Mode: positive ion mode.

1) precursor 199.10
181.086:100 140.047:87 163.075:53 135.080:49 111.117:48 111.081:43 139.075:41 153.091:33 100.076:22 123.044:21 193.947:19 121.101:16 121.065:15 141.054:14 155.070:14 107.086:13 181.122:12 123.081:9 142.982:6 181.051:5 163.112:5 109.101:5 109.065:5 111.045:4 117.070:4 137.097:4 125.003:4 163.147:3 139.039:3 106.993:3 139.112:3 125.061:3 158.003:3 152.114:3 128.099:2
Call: Small ions: 111.117 C8H15+, 107.086 C8H11+. Formula: undetermined. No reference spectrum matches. Elutes at 1.0 min.

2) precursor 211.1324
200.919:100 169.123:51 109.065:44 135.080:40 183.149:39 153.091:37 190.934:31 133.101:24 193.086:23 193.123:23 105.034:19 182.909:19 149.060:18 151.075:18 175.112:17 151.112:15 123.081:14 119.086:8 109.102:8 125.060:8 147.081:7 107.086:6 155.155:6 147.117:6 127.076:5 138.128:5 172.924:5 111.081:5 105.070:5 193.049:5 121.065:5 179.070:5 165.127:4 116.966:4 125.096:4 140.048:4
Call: Small ions: 169.123 C10H17O2+, 151.112 C10H15O+, 147.117 C11H15+, 138.128 C9H16N+, 135.080 C9H11O+, 133.101 C10H13+, 127.076 C7H11O2+, 125.060 C7H9O2+, 123.081 C8H11O+, 119.086 C9H11+, 109.102 C8H13+, 109.065 C7H9O+, 107.086 C8H11+. Formula: undetermined. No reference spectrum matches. Elutes at 1.0 min.

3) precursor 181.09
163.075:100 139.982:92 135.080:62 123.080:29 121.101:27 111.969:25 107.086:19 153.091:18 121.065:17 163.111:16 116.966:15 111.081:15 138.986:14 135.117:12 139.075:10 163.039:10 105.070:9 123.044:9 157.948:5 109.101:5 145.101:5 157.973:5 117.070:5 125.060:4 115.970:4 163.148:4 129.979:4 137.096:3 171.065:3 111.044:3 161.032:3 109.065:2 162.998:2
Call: Small ions: 135.117 C10H15+, 109.101 C8H13+. Formula: undetermined. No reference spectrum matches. Elutes at 1.0 min.

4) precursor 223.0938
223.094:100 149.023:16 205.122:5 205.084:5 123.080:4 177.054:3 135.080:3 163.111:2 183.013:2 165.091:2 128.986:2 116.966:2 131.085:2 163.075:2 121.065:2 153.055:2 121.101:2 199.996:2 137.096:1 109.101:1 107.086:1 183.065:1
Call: Small ions: 153.055 C8H9O3+, 137.096 C9H13O+, 123.080 C8H11O+, 109.101 C8H13+, 107.086 C8H11+. Formula: undetermined. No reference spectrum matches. Elutes at 1.0 min.

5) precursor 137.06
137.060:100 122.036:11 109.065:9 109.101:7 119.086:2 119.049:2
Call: Small ions: 109.065 C7H9O+. Formula: undetermined. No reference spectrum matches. Elutes at 1.0 min.

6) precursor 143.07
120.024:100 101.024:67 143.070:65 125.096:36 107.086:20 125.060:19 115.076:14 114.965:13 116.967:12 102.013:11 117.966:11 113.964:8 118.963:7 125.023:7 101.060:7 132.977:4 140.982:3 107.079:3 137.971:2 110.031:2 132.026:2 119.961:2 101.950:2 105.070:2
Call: Small ions: 125.060 C7H9O2+, 115.076 C6H11O2+, 101.060 C5H9O2+, 101.024 C4H5O3+. Formula: undetermined. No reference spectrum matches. Elutes at 1.0 min.

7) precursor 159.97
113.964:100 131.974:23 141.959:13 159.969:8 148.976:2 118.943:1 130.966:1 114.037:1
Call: Reads as inorganic or metal-containing ion. Confidence 0.80. Elutes at 1.1 min.

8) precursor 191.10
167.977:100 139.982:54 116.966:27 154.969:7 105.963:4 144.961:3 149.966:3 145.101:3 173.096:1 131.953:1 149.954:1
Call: Reads as inorganic or metal-containing ion. Confidence 0.80. Elutes at 1.1 min.

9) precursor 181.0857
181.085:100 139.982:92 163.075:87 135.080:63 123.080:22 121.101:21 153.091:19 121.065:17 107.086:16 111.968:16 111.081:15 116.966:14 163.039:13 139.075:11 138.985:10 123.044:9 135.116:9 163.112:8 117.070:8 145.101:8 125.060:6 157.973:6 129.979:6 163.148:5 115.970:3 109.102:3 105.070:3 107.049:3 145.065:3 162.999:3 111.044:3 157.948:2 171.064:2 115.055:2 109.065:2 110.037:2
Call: Small ions: 135.080 C9H11O+, 125.060 C7H9O2+, 123.080 C8H11O+, 123.044 C7H7O2+, 121.065 C8H9O+, 117.070 C9H9+, 111.081 C7H11O+, 107.086 C8H11+. Formula: undetermined. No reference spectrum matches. Elutes at 1.1 min.

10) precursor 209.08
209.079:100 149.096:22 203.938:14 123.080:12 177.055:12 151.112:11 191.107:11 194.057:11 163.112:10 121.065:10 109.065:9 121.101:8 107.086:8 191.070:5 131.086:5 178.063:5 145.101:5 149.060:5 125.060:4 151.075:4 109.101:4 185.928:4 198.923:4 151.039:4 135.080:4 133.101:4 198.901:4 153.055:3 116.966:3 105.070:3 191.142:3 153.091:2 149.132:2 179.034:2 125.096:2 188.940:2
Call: Small ions: 153.055 C8H9O3+, 149.096 C10H13O+, 135.080 C9H11O+, 133.101 C10H13+, 131.086 C10H11+, 125.096 C8H13O+, 125.060 C7H9O2+, 123.080 C8H11O+, 121.065 C8H9O+, 109.101 C8H13+, 109.065 C7H9O+, 107.086 C8H11+, 105.070 C8H9+. Formula: undetermined. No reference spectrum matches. Elutes at 1.1 min.

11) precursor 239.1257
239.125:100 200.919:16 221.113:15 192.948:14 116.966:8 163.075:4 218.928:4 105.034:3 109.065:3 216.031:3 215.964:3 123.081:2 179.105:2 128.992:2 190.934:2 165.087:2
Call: Formula: undetermined. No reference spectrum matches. Elutes at 1.1 min.

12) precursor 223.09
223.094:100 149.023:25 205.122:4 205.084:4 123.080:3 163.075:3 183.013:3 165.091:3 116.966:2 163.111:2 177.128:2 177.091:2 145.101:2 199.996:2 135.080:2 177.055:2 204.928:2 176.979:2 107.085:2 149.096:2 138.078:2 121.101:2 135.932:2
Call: Small ions: 163.111 C11H15O+, 149.096 C10H13O+, 145.101 C11H13+, 135.080 C9H11O+, 123.080 C8H11O+, 107.085 C8H11+. Formula: undetermined. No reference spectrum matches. Elutes at 1.1 min.

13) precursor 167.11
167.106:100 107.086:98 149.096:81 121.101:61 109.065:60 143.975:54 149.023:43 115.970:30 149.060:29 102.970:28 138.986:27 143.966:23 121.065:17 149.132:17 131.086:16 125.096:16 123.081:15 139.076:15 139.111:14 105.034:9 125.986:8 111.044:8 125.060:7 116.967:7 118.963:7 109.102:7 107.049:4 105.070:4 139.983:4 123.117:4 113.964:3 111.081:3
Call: Formula: undetermined. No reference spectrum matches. Elutes at 1.2 min.

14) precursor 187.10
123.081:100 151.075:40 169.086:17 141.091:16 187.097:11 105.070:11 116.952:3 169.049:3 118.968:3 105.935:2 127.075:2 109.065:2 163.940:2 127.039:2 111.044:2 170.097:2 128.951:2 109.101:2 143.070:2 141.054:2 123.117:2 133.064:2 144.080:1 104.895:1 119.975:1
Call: Formula: undetermined. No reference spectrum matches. Elutes at 1.2 min.

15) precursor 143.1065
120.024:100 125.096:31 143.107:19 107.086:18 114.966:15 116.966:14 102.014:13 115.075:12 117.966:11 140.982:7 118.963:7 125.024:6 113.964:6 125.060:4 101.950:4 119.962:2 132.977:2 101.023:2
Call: Small ions: 125.096 C8H13O+, 115.075 C6H11O2+. Formula: undetermined. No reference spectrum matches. Elutes at 1.2 min.

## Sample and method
The study covers: Homo sapiens, Felis catus
Instrument: qExactive
Study design: Swab samples from skin, mouth, stool, fermented foods and household surfaces were collected from people who ferment foods at home, to study the chemical ecology of home food fermentation. Samples were analysed by untargeted LC-MS/MS within 48 hours of collection.
Preparation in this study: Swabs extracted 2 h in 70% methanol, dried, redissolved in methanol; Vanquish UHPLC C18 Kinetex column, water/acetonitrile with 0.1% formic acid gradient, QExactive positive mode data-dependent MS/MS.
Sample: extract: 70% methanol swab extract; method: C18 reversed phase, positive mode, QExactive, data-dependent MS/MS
Data set: Fermentation Festival Samples GNPS
Keywords: Fermentation
